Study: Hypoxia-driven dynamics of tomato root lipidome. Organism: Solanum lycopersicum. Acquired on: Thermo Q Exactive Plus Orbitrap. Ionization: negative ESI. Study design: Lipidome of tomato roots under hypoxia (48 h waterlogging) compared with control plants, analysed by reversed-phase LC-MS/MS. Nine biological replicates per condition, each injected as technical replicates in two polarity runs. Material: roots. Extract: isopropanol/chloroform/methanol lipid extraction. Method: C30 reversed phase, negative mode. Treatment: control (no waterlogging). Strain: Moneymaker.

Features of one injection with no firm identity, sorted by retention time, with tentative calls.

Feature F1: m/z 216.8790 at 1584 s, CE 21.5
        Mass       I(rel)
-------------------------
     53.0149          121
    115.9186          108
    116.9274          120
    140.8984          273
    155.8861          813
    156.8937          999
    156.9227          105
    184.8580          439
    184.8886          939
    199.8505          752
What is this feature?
Reads as inorganic or metal-containing ion. The spectrum may be mixed.

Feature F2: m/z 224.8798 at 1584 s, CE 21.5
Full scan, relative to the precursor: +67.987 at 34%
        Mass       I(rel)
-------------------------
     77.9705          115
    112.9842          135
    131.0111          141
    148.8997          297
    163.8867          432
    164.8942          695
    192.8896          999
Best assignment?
Reads as inorganic or metal-containing ion.

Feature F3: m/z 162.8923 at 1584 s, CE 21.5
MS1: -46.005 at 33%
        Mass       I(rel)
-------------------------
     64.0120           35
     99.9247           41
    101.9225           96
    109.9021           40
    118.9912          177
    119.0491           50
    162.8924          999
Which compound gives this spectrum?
Reads as inorganic or metal-containing ion. This scan alone may not settle the call.

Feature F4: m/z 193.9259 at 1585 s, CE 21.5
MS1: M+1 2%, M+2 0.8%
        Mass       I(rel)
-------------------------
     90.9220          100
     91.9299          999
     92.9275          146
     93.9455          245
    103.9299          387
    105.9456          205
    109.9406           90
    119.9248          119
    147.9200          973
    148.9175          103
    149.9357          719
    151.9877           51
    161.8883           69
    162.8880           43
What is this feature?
Reads as inorganic or metal-containing ion.

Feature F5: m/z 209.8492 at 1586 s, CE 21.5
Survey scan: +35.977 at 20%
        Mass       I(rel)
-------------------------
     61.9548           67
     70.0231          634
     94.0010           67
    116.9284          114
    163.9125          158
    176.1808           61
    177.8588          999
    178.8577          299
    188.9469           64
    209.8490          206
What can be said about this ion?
Reads as inorganic or metal-containing ion.

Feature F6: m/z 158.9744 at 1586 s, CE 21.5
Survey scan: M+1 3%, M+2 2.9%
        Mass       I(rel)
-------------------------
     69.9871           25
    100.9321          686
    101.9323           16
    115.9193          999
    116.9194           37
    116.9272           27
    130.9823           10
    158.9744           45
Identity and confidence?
Reads as inorganic or metal-containing ion.

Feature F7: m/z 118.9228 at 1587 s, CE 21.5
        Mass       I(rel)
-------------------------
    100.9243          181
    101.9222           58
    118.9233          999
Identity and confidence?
Reads as inorganic or metal-containing ion. This scan alone may not settle the call. The spectrum may be mixed.

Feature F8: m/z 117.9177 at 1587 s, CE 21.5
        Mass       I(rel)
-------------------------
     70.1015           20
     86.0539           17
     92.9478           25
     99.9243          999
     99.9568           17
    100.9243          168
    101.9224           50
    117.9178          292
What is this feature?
Reads as inorganic or metal-containing ion. This scan alone may not settle the call. The spectrum may be mixed.

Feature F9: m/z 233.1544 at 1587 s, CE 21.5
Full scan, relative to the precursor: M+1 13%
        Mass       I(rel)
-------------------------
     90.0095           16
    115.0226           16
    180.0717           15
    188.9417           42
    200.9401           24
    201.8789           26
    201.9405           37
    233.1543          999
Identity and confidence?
Reads as inorganic or metal-containing ion. This scan alone may not settle the call.

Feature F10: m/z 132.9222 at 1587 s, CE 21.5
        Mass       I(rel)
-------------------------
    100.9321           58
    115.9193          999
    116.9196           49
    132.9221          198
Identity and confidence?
Reads as inorganic or metal-containing ion. This scan alone may not settle the call.

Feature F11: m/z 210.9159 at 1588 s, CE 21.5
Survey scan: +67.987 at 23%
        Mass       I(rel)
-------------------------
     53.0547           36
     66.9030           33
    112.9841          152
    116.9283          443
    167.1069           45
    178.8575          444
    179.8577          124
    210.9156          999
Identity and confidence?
Reads as inorganic or metal-containing ion.

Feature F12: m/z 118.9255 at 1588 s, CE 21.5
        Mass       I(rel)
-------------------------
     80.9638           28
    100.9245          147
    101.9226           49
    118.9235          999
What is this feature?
Reads as inorganic or metal-containing ion. This scan alone may not settle the call. The spectrum may be mixed.

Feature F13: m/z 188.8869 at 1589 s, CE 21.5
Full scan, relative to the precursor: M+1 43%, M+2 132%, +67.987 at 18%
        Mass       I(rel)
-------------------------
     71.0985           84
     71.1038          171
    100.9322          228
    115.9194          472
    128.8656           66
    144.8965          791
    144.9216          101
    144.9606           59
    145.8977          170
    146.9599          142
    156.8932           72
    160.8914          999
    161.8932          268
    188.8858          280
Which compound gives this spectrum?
Reads as inorganic or metal-containing ion.

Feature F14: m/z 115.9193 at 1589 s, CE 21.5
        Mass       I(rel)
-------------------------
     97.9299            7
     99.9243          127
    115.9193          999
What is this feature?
Reads as inorganic or metal-containing ion. This scan alone may not settle the call.

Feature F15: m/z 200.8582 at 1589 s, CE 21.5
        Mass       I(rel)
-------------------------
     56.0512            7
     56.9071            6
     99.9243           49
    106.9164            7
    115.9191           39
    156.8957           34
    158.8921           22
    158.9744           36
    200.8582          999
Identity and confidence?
Reads as inorganic or metal-containing ion.
